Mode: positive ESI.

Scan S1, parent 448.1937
strong (>30%): 259.1164 [C12H19O6+ (loss of C7H7N7)]
medium (5-30%): 302.1243 [C14H16N5O3+ (loss of C5H10N2O3)] 260.1199 301.1327 [C18H15N5+•] 147.0444 [C9H7O2+] 110.0688 230.0889 [C7H12N5O4+] 177.0537 [C10H9O3+] 216.0998 [C9H10N7+] 147.0774 105.0651 [C3H9N2O2+] 159.0622 285.1362 250.1146 [C7H16N5O5+ (loss of C12H10N2O)] 134.0580 187.1075 [C8H15N2O3+] 305.2027 232.1064 261.1163 179.0683 [C6H7N6O+] 136.0784 181.0717 [C7H9N4O2+] 202.0953 164.0477 362.1629 148.1147 237.1353 [C11H17N4O2+] 86.0978
Best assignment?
[M+H]+ of C19H25N7O6; best candidate, uncertain: NC1=NC2NCC(CNc3ccc(C(=O)NC(CCC(=O)O)C(=O)O)cc3)NC2C(=O)N1. Likely class: Carboxylic acids and derivatives. This scan alone may not settle the call. RT = 2.9 min.
Chance of each structure for C19H25N7O6 [M+H]+: NC1=NC2NCC(CNc3ccc(C(=O)NC(CCC(=O)O)C(=O)O)cc3)NC2C(=O)N1, p=54%; something else, p=46%

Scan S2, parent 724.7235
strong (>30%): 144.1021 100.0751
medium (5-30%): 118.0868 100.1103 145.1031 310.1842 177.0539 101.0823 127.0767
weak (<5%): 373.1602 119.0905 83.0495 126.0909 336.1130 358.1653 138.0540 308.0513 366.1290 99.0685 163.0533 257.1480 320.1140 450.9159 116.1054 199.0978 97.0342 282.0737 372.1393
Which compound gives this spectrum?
By mass alone: 144.1021 C7H14NO2+, 118.0868 C5H12NO2+. Formula: undetermined. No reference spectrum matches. RT = 3.0 min

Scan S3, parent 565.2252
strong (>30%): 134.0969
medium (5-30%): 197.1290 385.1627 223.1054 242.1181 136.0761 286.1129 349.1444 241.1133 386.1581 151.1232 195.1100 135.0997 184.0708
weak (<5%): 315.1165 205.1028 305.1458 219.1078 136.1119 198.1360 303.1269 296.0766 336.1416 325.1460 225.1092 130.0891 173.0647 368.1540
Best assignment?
Mass differences fit C6H12O6 to 385.1627. By mass alone: 151.1232 C9H15N2+, 136.0761 C8H10NO+, 134.0969 C9H12N+. Formula: undetermined. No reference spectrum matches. RT = 2.7 min

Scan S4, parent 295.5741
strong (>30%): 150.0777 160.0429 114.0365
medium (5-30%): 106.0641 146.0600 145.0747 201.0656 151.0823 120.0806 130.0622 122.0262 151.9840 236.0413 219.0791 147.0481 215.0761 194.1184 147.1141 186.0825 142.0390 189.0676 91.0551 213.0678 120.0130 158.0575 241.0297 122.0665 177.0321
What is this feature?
By mass alone: 91.0551 C7H7+. Formula: undetermined. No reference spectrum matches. RT = 2.9 min

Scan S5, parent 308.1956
strong (>30%): 137.1074 [C8H13N2+ (loss of C8H13NO3)] 221.1640 [C13H21N2O+ (loss of C3H5NO2)]
medium (5-30%): 264.2059 [C15H26N3O+ (loss of CO2)] 308.1975 [C16H26N3O3+ precursor] 136.1000 [C8H12N2+•] 262.1891 266.1915 146.0596 [C9H8NO+ (loss of C7H18N2O2)] 84.0809 [C5H10N+] 163.1216 149.1093
weak (<5%): 136.0612 177.0983 110.0787 265.2081 162.0586 115.0547 131.0542 139.1271 197.0034 130.0612 177.1392 167.0833 154.0777 147.0640 106.0691 111.0272 188.0827
Annotation?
Ion C16H26N3O3+, likely [M+H]+ of C16H25N3O3; structure open. This scan alone may not settle the call. RT = 2.5 min

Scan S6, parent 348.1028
strong (>30%): 128.0452 [C4H6N3O2+] 172.0719 [C6H10N3O3+ (loss of C6H8O6)]
medium (5-30%): 141.0156 85.0270 113.0225 [C5H5O3+] 137.0650 126.0733 83.0625 87.0451 129.0478 129.0214 95.0118 [C5H3O2+]
weak (<5%): 82.0527 127.0792 115.0395 [C5H7O3+] 101.0270 173.0800 154.0600 120.0627 348.0996 [C12H18N3O9+ precursor] 109.0215 162.0273 240.0202 86.0360 99.0074 111.0539 131.0324 117.0783
Identity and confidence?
[M+H]+ of C12H17N3O9; probably Cc1ncc([N+](=O)[O-])n1CCOC1OC(C(=O)O)C(O)C(O)C1O or a near isomer. Likely class: Organooxygen compounds. RT = 1.0 min.
Chance of each structure for C12H17N3O9 [M+H]+: Cc1ncc([N+](=O)[O-])n1CCOC1OC(C(=O)O)C(O)C(O)C1O, p=74%; something else, p=26%

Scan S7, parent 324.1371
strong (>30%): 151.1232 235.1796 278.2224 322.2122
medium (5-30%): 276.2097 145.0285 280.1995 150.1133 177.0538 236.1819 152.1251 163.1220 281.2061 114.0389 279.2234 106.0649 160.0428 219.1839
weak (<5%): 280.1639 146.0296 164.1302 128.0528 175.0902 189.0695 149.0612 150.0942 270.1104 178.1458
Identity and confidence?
Tentative composition C15H22N3O3S+. Much of the strong signal is not assigned to this ion. RT = 2.9 min

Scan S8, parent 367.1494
strong (>30%): 146.0598 [C9H8NO+] 188.0710 [C11H10NO2+ (loss of C6H13NO5)] 144.0802 [C10H10N+] 130.0655 [C9H8N+] 118.0653 [C8H8N+] 156.0792
medium (5-30%): 184.0733 [C9H12O4+•] 183.0957 168.0790 [C9H12O3+•] 132.0796 158.0849 142.0619 110.0688 159.0942 170.0588 183.0730 145.0836 160.0815 189.0794 304.0890 229.0939 131.0767 128.0563 188.0393 276.1193 120.0746 186.0914 [C12H12NO+ (loss of C5H11NO6)] 244.0960 [C14H14NO3+ (loss of C3H9NO4)]
What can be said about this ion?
[M+H]+ of C17H22N2O7; probably 1-beta-D-Glucopyranosyl-L-tryptophan, NC(Cc1cn(C2OC(CO)C(O)C(O)C2O)c2ccccc12)C(=O)O or a near isomer. Likely class: Nucleoside and nucleotide analogues. RT = 2.2 min.
Chance of each structure for C17H22N2O7 [M+H]+: 1-beta-D-Glucopyranosyl-L-tryptophan, NC(Cc1cn(C2OC(CO)C(O)C(O)C2O)c2ccccc12)C(=O)O, p=33%; Tryptophan 2-C-mannoside, NC(Cc1c(C2OC(CO)C(O)C(O)C2O)[nH]c2ccccc12)C(=O)O, p=25%; NC(Cc1c[nH]c2ccccc12)C(=O)OC1C(O)OC(CO)C(O)C1O, p=5%; O=C(O)C(Cc1c[nH]c2ccccc12)NC1OC(CO)C(O)C(O)C1O, p=3%; something else, p=34%

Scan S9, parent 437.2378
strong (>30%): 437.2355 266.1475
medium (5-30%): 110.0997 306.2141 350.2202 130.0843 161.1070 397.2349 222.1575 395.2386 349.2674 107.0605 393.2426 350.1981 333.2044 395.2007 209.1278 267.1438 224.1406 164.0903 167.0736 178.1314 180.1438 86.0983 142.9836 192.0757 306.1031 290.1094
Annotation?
By mass alone: 161.1070 C10H13N2+, 107.0605 C6H7N2+. Formula: undetermined. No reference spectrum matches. RT = 2.8 min

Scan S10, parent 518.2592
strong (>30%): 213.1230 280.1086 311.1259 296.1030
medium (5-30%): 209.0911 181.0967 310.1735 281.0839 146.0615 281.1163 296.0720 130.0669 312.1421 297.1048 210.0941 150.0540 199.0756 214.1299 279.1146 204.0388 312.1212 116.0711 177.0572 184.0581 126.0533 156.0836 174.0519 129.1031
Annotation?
By mass alone: 129.1031 C6H13N2O+, 116.0711 C5H10NO2+. Formula: undetermined. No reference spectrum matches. RT = 2.9 min

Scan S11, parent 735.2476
strong (>30%): 324.1366 307.1106
medium (5-30%): 325.1391 368.1272 175.0861 [C10H11N2O+] 174.0579 [C7H12NO2S+] 279.1155 191.0845 106.0661 308.1130 151.0865 [C8H11N2O+] 160.0428 [C6H10NO2S+] 189.0677 209.0924 [C10H13N2O3+] 326.1346
weak (<5%): 261.1049 147.0917 369.1316 192.0657 262.0874 306.1259 278.1305 309.1069 176.0902 134.0603 351.1037 130.0677 333.0901
Identity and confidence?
Tentative composition C32H43N6O10S2+. Likely class: Carboxylic acids and derivatives. RT = 2.6 min.
Chance of each structure for C16H21N3O5S [2M+H]+: CC1(C)SC(C(NC(=O)C(N)c2ccccc2)C(=O)O)NC1C(=O)O, p=30%; something else, p=70%

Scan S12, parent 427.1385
strong (>30%): 136.0614 [C5H6N5+]
medium (5-30%): 144.0659 [C6H10NO3+] 97.0283 [C5H5O2+] 383.2267 137.0638 180.1037 134.0261 [C4H8NO2S+] 232.0620 278.1517 134.0640 [C5H12NOS+] 110.0998 162.0499 365.1431 [C16H21N4O6+ (loss of H2N2S)] 425.2358 127.0334 339.2354 120.0827 186.0938 [C9H16NOS+] 386.1960 166.0861 [C9H12NO2+] 232.1120 [C9H18N3O2S+ (loss of C7H5N3O4)] 102.0368 [C4H8NS+]
weak (<5%): 84.0831 151.0608 279.0633 338.2012 156.1138 [C7H14N3O+] 140.0216
Which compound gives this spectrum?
Tentative composition C16H23N6O6S+. RT = 2.5 min.
Chance of each structure for C16H22N6O6S [M+H]+: CC(=O)N(CC1OC(n2cnc3c(N)ncnc32)C(O)C1O)C(CCS)C(=O)O, p=6%; CC(=O)NC(CCSCC1OC(n2cnc3c(N)ncnc32)C(O)C1O)C(=O)O (in silico), p=5%; something else, p=89%

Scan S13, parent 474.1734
strong (>30%): 345.1309 [C15H17N6O4+ (loss of C5H7NO3)] 327.1187
medium (5-30%): 302.1241 346.1330 284.1133 259.1193 [C13H15N4O2+] 328.1228 132.0455 194.0681 [C7H8N5O2+ (piece *C1CNc2[nH]c(N)nc(=O)c2N1C=O)] 303.1262
weak (<5%): 134.0616 242.0900 257.1025 347.1377 244.1045 195.0755 216.1197 151.0620 198.1149 329.1352 285.1143 260.1240 196.0809 133.0513 201.1227 234.1328 127.0454 137.0503
What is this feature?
Likely Folinic acid, Nc1nc(=O)c2c([nH]1)NCC(CNc1ccc(C(=O)NC(CCC(=O)O)C(=O)O)cc1)N2C=O (C20H23N7O7, [M+H]+). Likely class: Carboxylic acids and derivatives. RT = 2.6 min.
Chance of each structure for C20H23N7O7 [M+H]+: Folinic acid, Nc1nc(=O)c2c([nH]1)NCC(CNc1ccc(C(=O)NC(CCC(=O)O)C(=O)O)cc1)N2C=O, p=75%; CN1C(=O)c2nc(N)nc(=O)n2CC1CNc1ccc(C(=O)NC(CCC(=O)O)C(=O)O)cc1, p=5%; 10-Formyltetrahydrofolate, Nc1nc2c(c(=O)[nH]1)NC(CN(C=O)c1ccc(C(=O)NC(CCC(=O)O)C(=O)O)cc1)CN2, p=3%; something else, p=17%

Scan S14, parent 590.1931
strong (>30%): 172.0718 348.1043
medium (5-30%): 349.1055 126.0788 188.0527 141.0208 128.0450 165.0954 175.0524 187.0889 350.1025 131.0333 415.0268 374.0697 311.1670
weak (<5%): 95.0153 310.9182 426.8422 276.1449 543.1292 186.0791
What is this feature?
Formula candidates: C29H31F3N3O5S+ (93% of fragment height). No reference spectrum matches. RT = 1.1 min

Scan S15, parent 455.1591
strong (>30%): 106.0654 [C7H8N+] 160.0435 [C6H10NO2S+] 146.0587 [C7H6N4+•] 201.0653 173.0718 [C10H9N2O+] 261.0877
medium (5-30%): 233.0923 [C12H13N2O3+] 259.0708 213.0656 118.0646 [C8H8N+] 174.0539 [C10H8NO2+] 333.0892 [C16H17N2O4S+ (loss of C3H10N2O3)] 251.0977 [C7H15N4O6+] 205.0973 [C11H13N2O2+] 191.0803 [C10H11N2O2+] 114.0381 [C5H8NS+] 241.0550 243.0771 158.0578 185.0663 280.1190 [C14H18NO5+ (loss of C5H9N3O2S)] 132.0822 145.0754 [C9H9N2+] 91.0534 [C7H7+] 169.0784 [C8H13N2S+] 218.0325 [C4H12NO7S+] 107.0700 184.0711 [C7H10N3O3+]
What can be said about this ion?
Ion C19H27N4O7S+, likely [M+H]+ of C19H26N4O7S; structure open. RT = 3.0 min.
Chance of each structure for C19H26N4O7S [M+H]+: CC1(C)SC(C(NC(=O)C(N)c2ccccc2)C(=O)NC(CO)C(=O)O)NC1C(=O)O (in silico), p=15%; something else, p=85%

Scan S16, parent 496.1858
strong (>30%): 106.0649 [C7H8N+] 174.0572 307.1101 [C15H19N2O3S+ (loss of C6H11N3O4)] 189.0693 175.0862 [C10H11N2O+] 160.0428 [C6H10NO2S+]
medium (5-30%): 147.0912 [C9H11N2+] 146.0601 [C9H8NO+] 130.0493 [C5H8NO3+] 261.1091 [C10H17N2O6+] 324.1369 [C15H22N3O3S+ (loss of C6H8N2O4)] 128.0538 151.0881 191.0832 246.1636 [C11H24N3OS+] 279.1163 [C14H19N2O2S+] 262.0859 217.1147 217.0963 [C12H13N2O2+] 275.1039 [C14H15N2O4+] 173.0661 [C5H9N4O3+] 278.1302 134.0613 209.0983 [C12H17OS+] 216.1134 [C12H14N3O+] 263.0979 [C8H15N4O6+] 172.0734 160.0800
Best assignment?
Tentative composition C21H30N5O7S+. RT = 3.0 min.
Chance of each structure for C21H29N5O7S [M+H]+: CC1(C)SC(C(NC(=O)C(N)c2ccccc2)C(=O)NC(CCC(N)=O)C(=O)O)NC1C(=O)O (in silico), p=11%; something else, p=89%

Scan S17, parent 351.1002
strong (>30%): 160.0439 114.0376 [C5H8NS+] 147.0903 158.0611
medium (5-30%): 130.0630 227.1163 [C14H15N2O+ (loss of C2H4O4S)] 132.0807 [C9H10N+] 162.0381 [C9H8NS+ (loss of C7H11NO5)] 204.0833 [C12H14NS+ (loss of C4H5NO5)] 162.0543 [C9H8NO2+ (loss of C7H11NO3S)] 118.0650 [C8H8N+] 106.0668 175.0886 142.0333 103.0555 91.0551 [C7H7+] 120.0820 121.0094 164.0524 [C9H10NS+ (loss of C7H9NO5)] 110.0818 216.0822 117.0566 [C8H7N+•] 95.0601 [C5H7N2+] 87.0268 [C4H7S+] 201.0661 [C11H9N2O2+ (loss of C5H10O3S)] 94.0684 170.0571 [C8H10O4+•] 115.0511
Which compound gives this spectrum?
Tentative composition C16H19N2O5S+. RT = 2.6 min

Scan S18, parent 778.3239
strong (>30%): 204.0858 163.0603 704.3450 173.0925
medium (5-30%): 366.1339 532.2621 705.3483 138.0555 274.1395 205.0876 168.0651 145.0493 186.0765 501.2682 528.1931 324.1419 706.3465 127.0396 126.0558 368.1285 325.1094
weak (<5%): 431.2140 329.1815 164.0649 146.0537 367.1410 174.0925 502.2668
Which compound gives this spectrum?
By mass alone: 138.0555 C7H8NO2+, 127.0396 C6H7O3+, 126.0558 C6H8NO2+. Formula: undetermined. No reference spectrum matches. RT = 2.6 min

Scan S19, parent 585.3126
strong (>30%): 310.1745 [C15H24N3O4+] 309.1791 [C16H25N2O4+] 230.1352 213.1227 [C10H17N2O3+] 248.1479
medium (5-30%): 212.1277 [C11H18NO3+] 261.1620 [C20H21+] 195.1091 [C5H15N4O4+] 549.2877 327.1900 [C16H27N2O5+] 291.1687 [C16H23N2O3+] 337.1740 [C17H25N2O5+] 194.1182 [C11H16NO2+] 531.2800 [C27H39N4O7+ (loss of 3 H2O)] 319.1620 [C12H23N4O6+] 116.0727 126.0555 [C6H8NO2+] 501.2585 585.3096 [C27H45N4O10+ precursor] 311.1790 231.1406 436.2082 [C21H30N3O7+ (loss of C6H15NO3)] 345.2032 [C16H29N2O6+] 550.2895 289.1549 [C16H21N2O3+] 144.0800 [C10H10N+] 177.0519 355.1834
What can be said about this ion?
Ion C27H45N4O10+, likely [M+H]+ of C27H44N4O10; structure open. RT = 2.9 min.
Chance of each structure for C27H44N4O10 [M+H]+: CC(C)CC(NCC(=O)C(O)C(O)C(O)CO)C(=O)N1CCCC1C(=O)N1CCCC1C(=O)N1CCCC1C(=O)O (in silico), p=11%; CCC(C)C(NCC(=O)C(O)C(O)C(O)CO)C(=O)N1CCCC1C(=O)N1CCCC1C(=O)N1CCCC1C(=O)O (in silico), p=3%; something else, p=86%

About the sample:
Organism: Mus musculus
Instrument: maXis
Preparation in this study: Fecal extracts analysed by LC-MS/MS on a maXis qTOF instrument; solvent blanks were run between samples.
Sample: treatment: antibiotics (ampicillin, vancomycin, neomycin, metronidazole) and bile acid gavage; material: feces; time: week 1; method: maXis qTOF, LC-MS/MS
Project: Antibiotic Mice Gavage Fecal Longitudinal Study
